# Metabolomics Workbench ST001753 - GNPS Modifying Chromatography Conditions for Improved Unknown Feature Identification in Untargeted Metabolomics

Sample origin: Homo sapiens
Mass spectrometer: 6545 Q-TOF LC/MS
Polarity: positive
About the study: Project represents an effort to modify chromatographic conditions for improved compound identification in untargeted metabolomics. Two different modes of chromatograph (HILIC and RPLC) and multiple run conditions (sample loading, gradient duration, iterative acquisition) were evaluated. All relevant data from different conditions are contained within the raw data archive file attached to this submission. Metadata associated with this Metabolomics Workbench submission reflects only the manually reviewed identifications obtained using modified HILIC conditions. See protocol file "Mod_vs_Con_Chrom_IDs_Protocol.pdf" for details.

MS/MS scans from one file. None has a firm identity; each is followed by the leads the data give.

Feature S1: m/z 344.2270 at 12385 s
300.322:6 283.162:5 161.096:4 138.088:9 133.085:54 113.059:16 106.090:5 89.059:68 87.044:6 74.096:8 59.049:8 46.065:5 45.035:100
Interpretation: Likely heptaethylene glycol, OCCOCCOCCOCCOCCOCCOCCO (C14H30O8, [M+NH4]+). Likely class: Organooxygen compounds.
Peak formulas, by exact mass: 161.096: C11H13O+ loss of C3H21NO7; 133.085: C6H13O3+; 113.059: C6H9O2+; 89.059: C4H9O2+; 87.044: C4H7O2+; 59.049: C3H7O+; 45.035: C2H5O+
Possible structures for C14H30O8 [M+NH4]+ (probability): heptaethylene glycol, OCCOCCOCCOCCOCCOCCOCCO: 86%; none of these: 14%

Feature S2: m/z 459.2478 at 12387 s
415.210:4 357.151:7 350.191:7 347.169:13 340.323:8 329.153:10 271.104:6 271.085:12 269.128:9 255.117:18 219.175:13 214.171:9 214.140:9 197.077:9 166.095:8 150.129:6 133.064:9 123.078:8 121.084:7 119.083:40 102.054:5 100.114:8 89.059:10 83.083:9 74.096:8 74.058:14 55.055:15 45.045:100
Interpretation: Small ions: 150.129 C10H16N+, 102.054 C4H8NO2+, 89.059 C4H9O2+, 74.096 C4H12N+, 55.055 C4H7+. Formula: undetermined. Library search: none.

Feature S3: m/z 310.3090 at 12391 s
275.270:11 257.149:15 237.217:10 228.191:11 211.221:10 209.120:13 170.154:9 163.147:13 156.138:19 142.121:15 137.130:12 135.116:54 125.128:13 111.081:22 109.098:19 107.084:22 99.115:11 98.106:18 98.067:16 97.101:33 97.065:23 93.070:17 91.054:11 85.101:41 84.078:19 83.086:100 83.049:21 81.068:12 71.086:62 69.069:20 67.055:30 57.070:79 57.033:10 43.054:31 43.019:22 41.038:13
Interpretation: A weak lead: FA 20:1 amide, C20H39NO, [M+H]+.
Peak formulas, by exact mass: 170.154: C10H20NO+ loss of C10H20; 163.147: C12H19+ loss of C8H21NO; 156.138: C9H18NO+ loss of C11H22; 142.121: C8H16NO+ loss of C12H24; 135.116: C10H15+ loss of C10H25NO; 111.081: C7H11O+ loss of C13H29N; 107.084: C8H11+; 99.115: C7H15+; 97.101: C7H13+; 97.065: C6H9O+; 93.070: C7H9+; 91.054: C7H7+; 85.101: C6H13+; 83.086: C6H11+; 83.049: C5H7O+; 71.086: C5H11+; 69.069: C5H9+; 67.055: C5H7+; 57.070: C4H9+; 57.033: C3H5O+; 43.054: C3H7+; 43.019: C2H3O+; 41.038: C3H5+
